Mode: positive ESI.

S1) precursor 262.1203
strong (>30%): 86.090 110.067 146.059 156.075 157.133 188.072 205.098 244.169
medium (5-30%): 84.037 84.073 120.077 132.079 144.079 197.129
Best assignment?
The ion is C13H16N3O3+. Much of the strong signal is not assigned to this ion. Observed at 1.3 min.

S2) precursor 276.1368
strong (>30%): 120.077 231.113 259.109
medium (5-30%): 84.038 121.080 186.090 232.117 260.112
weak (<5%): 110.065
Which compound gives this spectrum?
Precursor loses NH3 to 259.109, CH3NO to 231.113. Observed at 1.2 min.

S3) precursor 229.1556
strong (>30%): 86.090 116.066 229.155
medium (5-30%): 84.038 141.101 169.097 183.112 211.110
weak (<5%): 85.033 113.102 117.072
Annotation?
C11H21N2O3+; most likely C11H20N2O3 as [M+H]+. No structure assigned. Much of the strong signal is not assigned to this ion. Observed at 0.8 min.

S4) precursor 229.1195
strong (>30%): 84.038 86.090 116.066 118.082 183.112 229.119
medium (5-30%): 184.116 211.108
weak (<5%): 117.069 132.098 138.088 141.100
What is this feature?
Ion formula probably C10H17N2O4+. This scan alone may not settle the call. Much of the strong signal is not assigned to this ion. Observed at 0.8 min.

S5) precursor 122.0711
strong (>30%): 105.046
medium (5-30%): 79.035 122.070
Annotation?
C6H8N3+; most likely C6H7N3 as [M+H]+. No structure assigned. Observed at 7.6 min.

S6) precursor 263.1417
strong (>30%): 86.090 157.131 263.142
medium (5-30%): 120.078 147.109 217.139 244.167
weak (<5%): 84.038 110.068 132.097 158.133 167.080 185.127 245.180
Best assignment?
Ion formula probably C11H23N2O3S+. This scan alone may not settle the call. Observed at 1.0 min.

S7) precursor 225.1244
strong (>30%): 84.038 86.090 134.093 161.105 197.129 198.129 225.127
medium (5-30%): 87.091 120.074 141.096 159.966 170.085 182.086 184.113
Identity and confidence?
Ion formula probably C11H17N2O3+. This scan alone may not settle the call. Observed at 1.1 min.

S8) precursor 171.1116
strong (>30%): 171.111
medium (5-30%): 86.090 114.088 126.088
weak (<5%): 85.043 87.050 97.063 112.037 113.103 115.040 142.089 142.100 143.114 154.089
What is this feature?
The ion is C8H15N2O2+. This scan alone may not settle the call. Observed at 1.0 min.

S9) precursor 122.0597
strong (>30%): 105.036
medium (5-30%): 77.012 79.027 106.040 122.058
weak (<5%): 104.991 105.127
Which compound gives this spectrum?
The ion is C7H8NO+. This scan alone may not settle the call. Observed at 6.2 min.

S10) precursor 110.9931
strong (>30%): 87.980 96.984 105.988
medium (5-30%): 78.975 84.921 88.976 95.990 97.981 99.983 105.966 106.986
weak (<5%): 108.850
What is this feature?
Reads as inorganic or metal-containing ion. Observed at 7.1 min.

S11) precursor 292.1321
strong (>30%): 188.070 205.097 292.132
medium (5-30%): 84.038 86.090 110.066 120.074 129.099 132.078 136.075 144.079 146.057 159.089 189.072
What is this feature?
Formula candidates: C12H23NO5P+, score 0.32. Observed at 1.2 min.

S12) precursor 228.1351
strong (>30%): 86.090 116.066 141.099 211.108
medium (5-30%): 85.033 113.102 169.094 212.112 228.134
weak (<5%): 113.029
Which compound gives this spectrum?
The ion is C10H18N3O3+. This scan alone may not settle the call. Much of the strong signal is not assigned to this ion. Observed at 0.7 min.

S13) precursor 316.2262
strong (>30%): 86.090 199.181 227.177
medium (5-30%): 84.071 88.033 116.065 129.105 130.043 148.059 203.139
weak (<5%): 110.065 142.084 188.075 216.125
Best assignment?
Ion formula probably C20H30NO2+. Much of the strong signal is not assigned to this ion. Observed at 1.2 min.

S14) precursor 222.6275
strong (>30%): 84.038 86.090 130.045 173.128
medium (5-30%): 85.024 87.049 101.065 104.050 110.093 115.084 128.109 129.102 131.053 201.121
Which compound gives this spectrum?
Unassigned. Observed at 1.2 min.

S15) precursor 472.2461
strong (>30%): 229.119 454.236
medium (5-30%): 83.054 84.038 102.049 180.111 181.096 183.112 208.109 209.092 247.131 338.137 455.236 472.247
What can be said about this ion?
Precursor loses H2O to 454.236. Formula candidates: C22H38N3O6S+, score 0.23. Observed at 0.9 min.

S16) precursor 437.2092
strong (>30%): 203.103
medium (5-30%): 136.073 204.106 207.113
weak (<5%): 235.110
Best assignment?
Formula candidates: C22H33N2O5S+, score 0.10. Observed at 0.5 min.

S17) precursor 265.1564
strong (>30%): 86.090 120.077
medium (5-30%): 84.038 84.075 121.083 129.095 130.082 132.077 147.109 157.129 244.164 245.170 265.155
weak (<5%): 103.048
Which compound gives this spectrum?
Ion formula probably C14H21N2O3+. This scan alone may not settle the call. Observed at 1.2 min.

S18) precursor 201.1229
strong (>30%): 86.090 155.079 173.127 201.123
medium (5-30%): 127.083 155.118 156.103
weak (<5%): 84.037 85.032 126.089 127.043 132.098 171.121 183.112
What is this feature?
Ion formula probably C9H17N2O3+. This scan alone may not settle the call. Observed at 0.9 min.

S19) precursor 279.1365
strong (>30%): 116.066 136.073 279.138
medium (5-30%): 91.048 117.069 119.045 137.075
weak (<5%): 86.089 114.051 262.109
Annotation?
Formula candidates: C11H23N2O4S+, score 0.61. Observed at 0.6 min.

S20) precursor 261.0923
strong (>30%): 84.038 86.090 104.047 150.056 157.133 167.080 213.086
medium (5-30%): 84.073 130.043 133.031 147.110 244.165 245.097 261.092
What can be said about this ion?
Ion formula probably C10H17N2O4S+. The call may need more than this one scan. Observed at 0.9 min.

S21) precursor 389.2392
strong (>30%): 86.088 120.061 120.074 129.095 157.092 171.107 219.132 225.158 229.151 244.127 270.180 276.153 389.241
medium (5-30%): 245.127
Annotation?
The ion is C17H33N4O6+. This scan alone may not settle the call. Observed at 1.4 min.

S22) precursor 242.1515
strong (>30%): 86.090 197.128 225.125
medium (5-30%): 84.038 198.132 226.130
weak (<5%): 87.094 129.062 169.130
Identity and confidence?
Ion formula probably C11H20N3O3+. This scan alone may not settle the call. Observed at 1.1 min.

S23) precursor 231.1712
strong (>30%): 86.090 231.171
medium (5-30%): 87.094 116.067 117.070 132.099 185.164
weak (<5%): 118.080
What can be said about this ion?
The ion is C11H23N2O3+. This scan alone may not settle the call. Much of the strong signal is not assigned to this ion. Observed at 0.7 min.

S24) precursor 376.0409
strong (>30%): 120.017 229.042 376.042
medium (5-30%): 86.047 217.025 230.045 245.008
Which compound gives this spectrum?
Formula candidates: C16H14N3O4S2+, score 0.38. Observed at 2.6 min.

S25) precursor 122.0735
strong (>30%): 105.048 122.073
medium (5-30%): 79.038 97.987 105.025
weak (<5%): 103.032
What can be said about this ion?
Ion formula probably C3H12N3S+. This scan alone may not settle the call. Observed at 7.9 min.
Peak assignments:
122.073 C3H12N3S+ (precursor)
105.048 C3H9N2S+ (loss of NH3)

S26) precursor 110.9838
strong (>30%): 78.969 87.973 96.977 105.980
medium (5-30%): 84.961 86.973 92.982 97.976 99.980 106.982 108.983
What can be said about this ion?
Reads as inorganic or metal-containing ion. Observed at 6.0 min.

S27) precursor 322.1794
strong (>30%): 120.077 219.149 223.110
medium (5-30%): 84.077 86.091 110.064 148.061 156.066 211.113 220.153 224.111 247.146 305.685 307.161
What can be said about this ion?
Precursor loses C2H5NO2 to 247.146. Formula candidates: C13H28N3O4S+, score 0.26. Observed at 1.2 min.

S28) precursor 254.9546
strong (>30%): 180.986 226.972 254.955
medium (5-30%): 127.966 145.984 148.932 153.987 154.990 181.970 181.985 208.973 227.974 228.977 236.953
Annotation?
Reads as inorganic or metal-containing ion. Observed at 3.1 min.

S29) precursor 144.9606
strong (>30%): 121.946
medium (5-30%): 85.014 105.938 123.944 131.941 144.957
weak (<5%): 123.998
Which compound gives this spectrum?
Reads as inorganic or metal-containing ion. Observed at 8.3 min.

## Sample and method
Organism listed for the study: Homo sapiens
Acquired on: maXis
Sample: material: culture supernatant; medium: tryptic soy broth; extract: SPE, 100% methanol elution; setting: aerobic; method: C18 reverse phase, positive ESI, maXis Impact HD; strain: Staphylococcus epidermidis NIHLM001
Dataset: HMP cultures full set
Tags: bacteria, cultures, gut
